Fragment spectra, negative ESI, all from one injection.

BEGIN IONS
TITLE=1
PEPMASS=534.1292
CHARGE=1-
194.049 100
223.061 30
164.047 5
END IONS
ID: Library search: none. Ranked ion formulas (unconfirmed): C21H28NO13S- (94% of fragment height). RT = 6.2 min Collision energy 30.

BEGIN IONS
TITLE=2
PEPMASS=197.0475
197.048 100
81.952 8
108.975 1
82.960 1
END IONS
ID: Likely inorganic or metal-containing ion. RT = 6.2 min Collision energy 30.

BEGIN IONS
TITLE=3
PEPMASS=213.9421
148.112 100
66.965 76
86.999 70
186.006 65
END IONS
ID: Likely inorganic or metal-containing ion. This scan alone may not settle the call. RT = 6.2 min Collision energy 30.

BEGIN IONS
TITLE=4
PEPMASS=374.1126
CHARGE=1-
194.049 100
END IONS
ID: Composition C15H20NO10-; not identified further. This scan alone may not settle the call. Some main peaks are unassigned, so the spectrum may be mixed. RT = 6.3 min Collision energy 30.

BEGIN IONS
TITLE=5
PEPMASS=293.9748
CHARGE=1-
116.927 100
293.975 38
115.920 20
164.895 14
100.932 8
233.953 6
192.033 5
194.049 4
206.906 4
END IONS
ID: Likely inorganic or metal-containing ion. RT = 6.3 min Collision energy 30.

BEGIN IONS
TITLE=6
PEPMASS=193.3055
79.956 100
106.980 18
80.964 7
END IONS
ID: Likely inorganic or metal-containing ion. RT = 6.3 min Collision energy 30.

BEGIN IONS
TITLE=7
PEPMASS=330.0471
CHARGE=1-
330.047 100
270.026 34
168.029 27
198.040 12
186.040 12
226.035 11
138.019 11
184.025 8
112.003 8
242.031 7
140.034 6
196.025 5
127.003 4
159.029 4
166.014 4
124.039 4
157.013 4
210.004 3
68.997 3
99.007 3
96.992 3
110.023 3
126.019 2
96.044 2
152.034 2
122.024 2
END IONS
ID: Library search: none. No confident formula. Small ions: 140.034 C6H6NO3-, 127.003 C5H3O4-, 126.019 C5H4NO3-, 112.003 C4H2NO3-. RT = 6.3 min Collision energy 30.

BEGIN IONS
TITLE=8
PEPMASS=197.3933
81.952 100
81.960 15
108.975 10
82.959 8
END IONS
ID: Likely inorganic or metal-containing ion. The spectrum may be mixed. RT = 6.3 min Collision energy 30.

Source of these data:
Source: Arabidopsis thaliana
Acquired on: Thermo Q Exactive HF hybrid Orbitrap
Method: HILIC amide, negative mode
Material: plant tissue
Title: Arabidopsis Nit1 knockout metabolomics
